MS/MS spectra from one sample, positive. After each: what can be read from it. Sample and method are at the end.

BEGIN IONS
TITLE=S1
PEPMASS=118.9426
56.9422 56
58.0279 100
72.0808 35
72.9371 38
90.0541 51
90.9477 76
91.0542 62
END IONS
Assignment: Probably not a sample metabolite as such: iron adduct ion, FeCH3O3+. A better scan would help confirm this. (p = 0.94).

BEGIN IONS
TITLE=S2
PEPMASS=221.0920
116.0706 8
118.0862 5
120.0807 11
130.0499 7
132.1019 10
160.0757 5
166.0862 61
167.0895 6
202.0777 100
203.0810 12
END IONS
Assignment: Fragments with one fitting formula: 166.0862 C9H12NO2+, 120.0807 C8H10N+.

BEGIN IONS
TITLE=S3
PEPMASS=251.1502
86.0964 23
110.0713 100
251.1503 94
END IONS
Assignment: Tentative composition C12H19N4O2+. Class: Carboxylic acids and derivatives. (p = 0.65).
Peaks:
86.0964 C5H12N+
110.0713 C5H8N3+
251.1503 precursor

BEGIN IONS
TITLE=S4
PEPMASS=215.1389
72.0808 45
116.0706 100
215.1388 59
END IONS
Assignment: Likely Valylproline, CC(C)C(N)C(=O)N1CCCC1C(=O)O or a close isomer (C10H18N2O3, [M+H]+). Class: Carboxylic acids and derivatives. (p = 0.76).
Peaks:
72.0808 C4H10N+
116.0706 C5H10NO2+ (C5H9NO lost)
215.1388 precursor
Chance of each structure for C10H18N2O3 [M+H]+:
Valylproline, CC(C)C(N)C(=O)N1CCCC1C(=O)O (76%)
something else (24%)

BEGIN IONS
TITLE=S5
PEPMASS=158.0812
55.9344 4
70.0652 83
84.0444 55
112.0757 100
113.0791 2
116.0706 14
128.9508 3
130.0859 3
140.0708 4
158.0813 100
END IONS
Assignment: Likely N-acetylproline, CC(=O)N1CCCC1C(=O)O (C7H11NO3, [M+H]+). Class: Carboxylic acids and derivatives. (p = 0.80).
Peaks:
70.0652 C4H8N+ pyrrolinium (proline/pyrrolidine immonium)
84.0444 C4H6NO+ (C3H6O2 lost)
112.0757 C6H10NO+ (CH2O2 lost)
116.0706 C5H10NO2+ (C2H2O lost)
158.0813 precursor
Chance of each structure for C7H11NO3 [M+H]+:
N-acetylproline, CC(=O)N1CCCC1C(=O)O (80%)
something else (20%)

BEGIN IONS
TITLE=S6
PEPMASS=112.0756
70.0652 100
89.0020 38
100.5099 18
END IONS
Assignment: Composition C6H10NO+; not identified further. (p = 0.99).
Peaks:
70.0652 C4H8N+ (C2H2O lost)

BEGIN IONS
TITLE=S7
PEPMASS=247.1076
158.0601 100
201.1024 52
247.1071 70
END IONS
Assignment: C13H15N2O3+; most likely C13H14N2O3 as [M+H]+. No structure assigned. A better scan would help confirm this. (p = 0.84).
Peaks:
158.0601 C10H8NO+ (C3H7NO2 lost)
201.1024 C12H13N2O+ (CH2O2 lost)
247.1071 precursor

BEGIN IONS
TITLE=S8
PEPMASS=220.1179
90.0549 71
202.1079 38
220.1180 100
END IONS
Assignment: Likely pantothenic acid, CC(C)(CO)C(O)C(=O)NCCC(=O)O (C9H17NO5, [M+H]+). (p = 0.90).
Peaks:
90.0549 C3H8NO2+
202.1079 C9H16NO4+ (H2O lost)
220.1180 precursor
Chance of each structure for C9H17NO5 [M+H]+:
pantothenic acid, CC(C)(CO)C(O)C(=O)NCCC(=O)O (90%)
something else (10%)

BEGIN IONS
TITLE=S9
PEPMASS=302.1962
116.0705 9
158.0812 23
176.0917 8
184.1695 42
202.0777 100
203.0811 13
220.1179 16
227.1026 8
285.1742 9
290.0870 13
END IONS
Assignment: Composition C15H28NO5+; not identified further. A better scan would help confirm this. Some main peaks are unassigned, so the spectrum may be mixed.

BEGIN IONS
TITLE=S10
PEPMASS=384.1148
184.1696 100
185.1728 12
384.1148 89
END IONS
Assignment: Composition C14H18N5O8+; not identified further. A better scan would help confirm this. Some main peaks are unassigned, so the spectrum may be mixed.

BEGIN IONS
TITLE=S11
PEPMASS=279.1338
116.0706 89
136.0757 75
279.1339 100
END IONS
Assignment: C14H19N2O4+; most likely C14H18N2O4 as [M+H]+. No structure assigned. Class: Carboxylic acids and derivatives. (p = 0.91).
Peaks:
116.0706 C5H10NO2+
136.0757 C8H10NO+
279.1339 precursor
Chance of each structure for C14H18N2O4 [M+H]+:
tyrosyl-proline, NC(Cc1ccc(O)cc1)C(=O)N1CCCC1C(=O)O (19%)
something else (81%)

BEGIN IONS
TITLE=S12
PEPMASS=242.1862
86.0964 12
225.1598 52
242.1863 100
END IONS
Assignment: Composition C12H24N3O2+; not identified further. A better scan would help confirm this. (p = 0.96).
Peaks:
86.0964 C5H12N+
225.1598 C12H21N2O2+ (NH3 lost)
242.1863 precursor
Chance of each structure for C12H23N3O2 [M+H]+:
3-(4-aminobutyl)-6-(2-methylpropyl)piperazine-2,5-dione, CC(C)CC1NC(=O)C(CCCCN)NC1=O (30%)
3-(4-aminobutyl)-6-[(2S)-butan-2-yl]piperazine-2,5-dione, CCC(C)C1NC(=O)C(CCCCN)NC1=O (in silico) (11%)
something else (59%)

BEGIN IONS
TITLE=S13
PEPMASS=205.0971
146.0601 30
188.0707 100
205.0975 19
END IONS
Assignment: Likely Tryptophan, NC(Cc1c[nH]c2ccccc12)C(=O)O (C11H12N2O2, [M+H]+). Class: Indoles and derivatives. (p = 0.81).
Peaks:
146.0601 C9H8NO+ (C2H5NO lost)
188.0707 C11H10NO2+ (NH3 lost)
205.0975 precursor
Chance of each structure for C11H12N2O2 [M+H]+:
Tryptophan, NC(Cc1c[nH]c2ccccc12)C(=O)O (81%)
2-(1H-indol-3-ylmethylamino)acetic acid, O=C(O)CNCc1c[nH]c2ccccc12 (3%)
something else (16%)

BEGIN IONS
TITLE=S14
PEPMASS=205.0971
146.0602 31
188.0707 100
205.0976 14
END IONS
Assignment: Likely Tryptophan, NC(Cc1c[nH]c2ccccc12)C(=O)O (C11H12N2O2, [M+H]+). Class: Indoles and derivatives. (p = 0.81).
Peaks:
146.0602 C9H8NO+ (C2H5NO lost)
188.0707 C11H10NO2+ (NH3 lost)
205.0976 precursor
Chance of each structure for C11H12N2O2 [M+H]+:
Tryptophan, NC(Cc1c[nH]c2ccccc12)C(=O)O (81%)
2-(1H-indol-3-ylmethylamino)acetic acid, O=C(O)CNCc1c[nH]c2ccccc12 (3%)
something else (16%)

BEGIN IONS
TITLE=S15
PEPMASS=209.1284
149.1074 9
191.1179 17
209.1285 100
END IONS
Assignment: Composition C11H17N2O2+; not identified further. (p = 1.00).
Peaks:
149.1074 C9H13N2+ (C2H4O2 lost)
191.1179 C11H15N2O+ (H2O lost)
209.1285 precursor

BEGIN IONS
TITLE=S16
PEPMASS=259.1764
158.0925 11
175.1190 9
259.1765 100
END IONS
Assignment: Tentative composition C11H23N4O3+. Class: Carboxylic acids and derivatives. (p = 0.63).
Peaks:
158.0925 C6H12N3O2+
175.1190 C6H15N4O2+ (C5H8O lost)
259.1765 precursor

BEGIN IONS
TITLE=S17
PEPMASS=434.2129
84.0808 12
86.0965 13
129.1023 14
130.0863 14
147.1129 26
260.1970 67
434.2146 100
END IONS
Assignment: Tentative composition C18H32N3O9+. (p = 0.66).
Peaks:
84.0808 C5H10N+
86.0965 C5H12N+
129.1023 C6H13N2O+
130.0863 C6H12NO2+
147.1129 C6H15N2O2+
260.1970 C12H26N3O3+
434.2146 precursor

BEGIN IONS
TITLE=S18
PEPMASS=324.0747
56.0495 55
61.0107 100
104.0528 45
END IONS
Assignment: C11H18NO8S+; most likely C11H17NO8S as [M+H]+. No structure assigned. Class: Carboxylic acids and derivatives. A better scan would help confirm this. (p = 0.92).
Peaks:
56.0495 C3H6N+
61.0107 C2H5S+
104.0528 C4H10NS+
Chance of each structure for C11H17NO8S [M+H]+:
CSCCC(NC(=O)CC(O)(CC(=O)O)C(=O)O)C(=O)O (19%)
CSCCC(NC(=O)C(O)(CC(=O)O)CC(=O)O)C(=O)O (8%)
CSCCC(N)C(=O)OC(=O)CC(O)(CC(=O)O)C(=O)O (5%)
CSCCC(N)C(=O)OC(CC(=O)O)(CC(=O)O)C(=O)O (in silico) (4%)
something else (64%)

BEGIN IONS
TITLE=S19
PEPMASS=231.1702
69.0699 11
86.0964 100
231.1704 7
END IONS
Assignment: Tentatively H-Ile-Val-OH, CCC(C)C(N)C(=O)NC(C(=O)O)C(C)C or a related isomer (C11H22N2O3, [M+H]+). Class: Carboxylic acids and derivatives. (p = 0.52).
Peaks:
69.0699 C5H9+
86.0964 C5H12N+
231.1704 precursor
Chance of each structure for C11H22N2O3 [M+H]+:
H-Ile-Val-OH, CCC(C)C(N)C(=O)NC(C(=O)O)C(C)C (52%)
Leucylvaline, CC(C)CC(N)C(=O)NC(C(=O)O)C(C)C (6%)
something else (42%)

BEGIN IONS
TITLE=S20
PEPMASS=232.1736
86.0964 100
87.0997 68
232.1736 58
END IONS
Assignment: Tentatively H-Ile-Val-OH, CCC(C)C(N)C(=O)NC(C(=O)O)C(C)C or a related isomer (C11H22N2O3, [M+H]+). Class: Carboxylic acids and derivatives. What was isolated is the M+1 isotope of that ion. (p = 0.54).

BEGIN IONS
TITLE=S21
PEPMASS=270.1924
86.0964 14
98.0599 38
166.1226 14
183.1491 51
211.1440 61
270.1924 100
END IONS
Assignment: Tentatively cyclo(L-Leu-Arg), CC(C)CC1NC(=O)C(CCCNC(=N)N)NC1=O or a related isomer (C12H23N5O2, [M+H]+). Class: Carboxylic acids and derivatives. (p = 0.50).
Peaks:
86.0964 C5H12N+
98.0599 C5H8NO+
166.1226 C10H16NO+
183.1491 C10H19N2O+ (C2H5N3O lost)
211.1440 C11H19N2O2+ (CH5N3 lost)
270.1924 precursor
Chance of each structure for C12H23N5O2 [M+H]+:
cyclo(L-Leu-Arg), CC(C)CC1NC(=O)C(CCCNC(=N)N)NC1=O (35%)
CCC(C)C1NC(=O)C(CCCNC(=N)N)NC1=O (in silico) (7%)
something else (58%)

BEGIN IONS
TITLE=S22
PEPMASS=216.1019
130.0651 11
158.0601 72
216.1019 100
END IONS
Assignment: C13H14NO2+; most likely C13H13NO2 as [M+H]+. No structure assigned. (p = 0.98).
Peaks:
130.0651 C9H8N+ (C4H6O2 lost)
158.0601 C10H8NO+ (C3H6O lost)
216.1019 precursor

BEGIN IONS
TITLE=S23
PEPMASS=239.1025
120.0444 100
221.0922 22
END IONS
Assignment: C11H15N2O4+; most likely C11H14N2O4 as [M+H]+. No structure assigned. (p = 0.90).
Peaks:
120.0444 C7H6NO+
221.0922 C11H13N2O3+ (H2O lost)

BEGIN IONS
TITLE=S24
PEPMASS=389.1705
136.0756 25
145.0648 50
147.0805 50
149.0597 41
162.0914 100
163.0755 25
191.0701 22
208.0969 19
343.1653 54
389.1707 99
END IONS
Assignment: [M+H]+ of C20H24N2O6; best candidate, uncertain: NC(Cc1ccc(OCCOc2ccc(CC(N)C(=O)O)cc2)cc1)C(=O)O. Class: Carboxylic acids and derivatives. (p = 0.59).
Peaks:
136.0756 C8H10NO+
145.0648 C10H9O+
147.0805 C10H11O+
149.0597 C9H9O2+
162.0914 C10H12NO+
163.0755 C10H11O2+
191.0701 C11H11O3+
208.0969 C11H14NO3+
343.1653 C19H23N2O4+ (CH2O2 lost)
389.1707 precursor
Chance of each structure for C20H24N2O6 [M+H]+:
NC(Cc1ccc(OCCOc2ccc(CC(N)C(=O)O)cc2)cc1)C(=O)O (59%)
something else (41%)

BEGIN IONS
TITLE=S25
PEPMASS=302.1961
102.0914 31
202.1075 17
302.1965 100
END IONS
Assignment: [M+H]+ of C15H27NO5; best candidate, uncertain: CC1(C)CC(O)CC(C)(C)N1CCOC(=O)CCC(=O)O. A better scan would help confirm this. (p = 0.69).
Peaks:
102.0914 C5H12NO+
202.1075 C9H16NO4+
302.1965 precursor
Chance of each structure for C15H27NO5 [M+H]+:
CC1(C)CC(O)CC(C)(C)N1CCOC(=O)CCC(=O)O (69%)
something else (31%)

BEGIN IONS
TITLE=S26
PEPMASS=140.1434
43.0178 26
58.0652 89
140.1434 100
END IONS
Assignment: Composition C9H18N+; not identified further. (p = 1.00).
Peaks:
58.0652 C3H8N+ (C6H10 lost)
140.1434 precursor
Chance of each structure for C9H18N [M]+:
4-ethylidene-1,1-dimethylpiperidin-1-ium, CC=C1CC[N+](C)(C)CC1 (5%)
1,1,4-trimethyl-2,3,6,7-tetrahydroazepin-1-ium, CC1=CCC[N+](C)(C)CC1 (4%)
1,1,3,5-tetramethyl-3,6-dihydro-2H-pyridin-1-ium, CC1=CC(C)C[N+](C)(C)C1 (4%)
CCC1=CCC[N+](C)(C)C1 (in silico) (4%)
something else (83%)

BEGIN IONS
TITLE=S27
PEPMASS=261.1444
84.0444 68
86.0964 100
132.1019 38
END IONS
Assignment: C11H21N2O5+; most likely C11H20N2O5 as [M+H]+. No structure assigned. Class: Carboxylic acids and derivatives. (p = 1.00).
Peaks:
84.0444 C4H6NO+
86.0964 C5H12N+
132.1019 C6H14NO2+
Chance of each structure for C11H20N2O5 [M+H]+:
gamma-Glutamylleucine, CC(C)CC(NC(=O)CCC(N)C(=O)O)C(=O)O (19%)
gamma-Glu-Ile, CCC(C)C(NC(=O)CCC(N)C(=O)O)C(=O)O (11%)
Glu-Leu, CC(C)CC(NC(=O)C(N)CCC(=O)O)C(=O)O (9%)
something else (61%)

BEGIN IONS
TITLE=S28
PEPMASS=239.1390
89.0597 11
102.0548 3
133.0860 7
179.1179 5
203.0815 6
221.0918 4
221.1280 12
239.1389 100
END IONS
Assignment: Composition C12H19N2O3+; not identified further. A better scan would help confirm this. (p = 0.97).
Peaks:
102.0548 C4H8NO2+
179.1179 C10H15N2O+ (C2H4O2 lost)
221.1280 C12H17N2O2+ (H2O lost)
239.1389 precursor

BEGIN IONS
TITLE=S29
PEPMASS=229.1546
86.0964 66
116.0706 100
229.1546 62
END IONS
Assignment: C11H21N2O3+; most likely C11H20N2O3 as [M+H]+. No structure assigned. Class: Carboxylic acids and derivatives. (p = 0.99).
Peaks:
86.0964 C5H12N+
116.0706 C5H10NO2+
229.1546 precursor
Chance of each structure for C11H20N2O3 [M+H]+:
H-Ile-Pro-OH, CCC(C)C(N)C(=O)N1CCCC1C(=O)O (29%)
Leucylproline, CC(C)CC(N)C(=O)N1CCCC1C(=O)O (17%)
something else (54%)

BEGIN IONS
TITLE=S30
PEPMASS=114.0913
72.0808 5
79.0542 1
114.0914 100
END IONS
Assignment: C6H12NO+; most likely C6H11NO as [M+H]+. No structure assigned. A better scan would help confirm this. (p = 0.85).
Peaks:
72.0808 C4H10N+ (C2H2O lost)
79.0542 C6H7+ (H2O + NH3 lost)
114.0914 precursor
Chance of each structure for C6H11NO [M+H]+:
1-(1-amino-2-methylcyclopropyl)ethanone, CC(=O)C1(N)CC1C (20%)
Caprolactam, OC1=NCCCCC1 (7%)
1-(2,3-dimethylaziridin-1-yl)ethanone, CC(=O)N1C(C)C1C (3%)
something else (70%)

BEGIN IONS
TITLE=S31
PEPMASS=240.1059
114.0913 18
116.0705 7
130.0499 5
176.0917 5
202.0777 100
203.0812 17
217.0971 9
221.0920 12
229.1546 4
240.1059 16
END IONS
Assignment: Composition C11H15N2O4+; not identified further. What was isolated is the M+1 isotope of that ion.

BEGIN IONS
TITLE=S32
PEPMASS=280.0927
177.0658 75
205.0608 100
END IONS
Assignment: C12H14N3O5+; most likely C12H13N3O5 as [M+H]+. No structure assigned. (p = 0.89).
Peaks:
177.0658 C9H9N2O2+
205.0608 C10H9N2O3+ (C2H5NO2 lost)

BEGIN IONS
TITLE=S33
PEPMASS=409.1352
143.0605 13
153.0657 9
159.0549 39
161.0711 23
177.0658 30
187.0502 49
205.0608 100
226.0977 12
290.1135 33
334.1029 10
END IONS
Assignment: Tentative composition C17H21N4O8+. Class: Carboxylic acids and derivatives. (p = 0.69).
Peaks:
143.0605 C9H7N2+
153.0657 C7H9N2O2+
159.0549 C9H7N2O+
161.0711 C9H9N2O+
177.0658 C9H9N2O2+
187.0502 C10H7N2O2+
205.0608 C10H9N2O3+
226.0977 C13H12N3O+
290.1135 C14H16N3O4+
334.1029 C15H16N3O6+ (C2H5NO2 lost)

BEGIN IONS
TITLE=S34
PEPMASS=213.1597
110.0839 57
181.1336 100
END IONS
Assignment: C11H21N2O2+; most likely C11H20N2O2 as [M+H]+. No structure assigned. (p = 0.94).
Peaks:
181.1336 C10H17N2O+ (CH4O lost)
